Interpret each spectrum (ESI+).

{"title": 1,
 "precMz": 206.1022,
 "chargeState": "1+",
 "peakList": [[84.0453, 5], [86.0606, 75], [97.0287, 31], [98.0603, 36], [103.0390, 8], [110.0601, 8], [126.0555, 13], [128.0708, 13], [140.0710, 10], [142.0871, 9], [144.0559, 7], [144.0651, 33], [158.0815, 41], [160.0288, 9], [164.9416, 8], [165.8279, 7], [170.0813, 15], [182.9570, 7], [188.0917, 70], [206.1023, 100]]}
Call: [M+H]+ of C8H15NO5; best candidate, uncertain: CC(C(O)O)N1CC(O)CC1C(=O)O. Elutes at 34 s.
Candidates for C8H15NO5 [M+H]+, with the chance of each: 0.55 CC(C(O)O)N1CC(O)CC1C(=O)O; 0.12 O=C(O)C1CC(O)CN1CC(O)CO; 0.33 not listed
Assigned peaks: 84.0453: C4H6NO+; 86.0606: C4H8NO+; 97.0287: C5H5O2+; 98.0603: C5H8NO+; 103.0390: C4H7O3+; 110.0601: C6H8NO+ (C2H8O4 lost); 126.0555: C6H8NO2+ (C2H8O3 lost); 128.0708: C6H10NO2+ (C2H6O3 lost); 140.0710: C7H10NO2+ (CH6O3 lost); 142.0871: C7H12NO2+ (CH2O2 + H2O lost); 144.0651: C6H10NO3+ (C2H6O2 lost); 158.0815: C7H12NO3+ (CH4O2 lost); 170.0813: C8H12NO3+ (2 H2O lost); 188.0917: C8H14NO4+ (H2O lost); 206.1023: C8H16NO5+ precursor

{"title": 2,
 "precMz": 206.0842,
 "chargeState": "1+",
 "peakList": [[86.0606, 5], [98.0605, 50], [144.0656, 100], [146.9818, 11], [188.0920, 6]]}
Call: Likely [(3S)-3-acetamido-3-carboxypropyl]-dimethylsulfanium, CC(=O)NC(CC[S+](C)C)C(=O)O (C8H16NO3S, [M]+). Class: Carboxylic acids and derivatives. Elutes at 35 s.
Candidates for C8H16NO3S [M]+, with the chance of each: 0.78 [(3S)-3-acetamido-3-carboxypropyl]-dimethylsulfanium, CC(=O)NC(CC[S+](C)C)C(=O)O; 0.22 not listed
Assigned peaks: 86.0606: C4H8NO+; 98.0605: C5H8NO+; 144.0656: C6H10NO3+ (C2H6S lost)

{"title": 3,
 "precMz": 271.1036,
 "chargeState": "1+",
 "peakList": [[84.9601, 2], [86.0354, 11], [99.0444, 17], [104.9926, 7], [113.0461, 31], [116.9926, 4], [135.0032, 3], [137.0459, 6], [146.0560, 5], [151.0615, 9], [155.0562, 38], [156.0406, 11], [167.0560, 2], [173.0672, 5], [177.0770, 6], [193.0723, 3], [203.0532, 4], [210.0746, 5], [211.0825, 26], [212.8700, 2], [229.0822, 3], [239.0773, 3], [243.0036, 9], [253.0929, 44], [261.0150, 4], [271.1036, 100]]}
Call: Losses from the precursor: H2O to 253.0929, C2H4O2 to 211.0825. Small ions: 99.0444 C5H7O2+. Elutes at 39 s.

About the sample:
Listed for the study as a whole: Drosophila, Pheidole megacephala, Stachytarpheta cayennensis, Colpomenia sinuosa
Instrument: Q Exactive
Sample: material: insect; extract: methanol-water (4:1); latitude and longitude as deposited: 21.63 N, 158.04 W; method: C18 reverse phase, positive mode, Q Exactive
Project: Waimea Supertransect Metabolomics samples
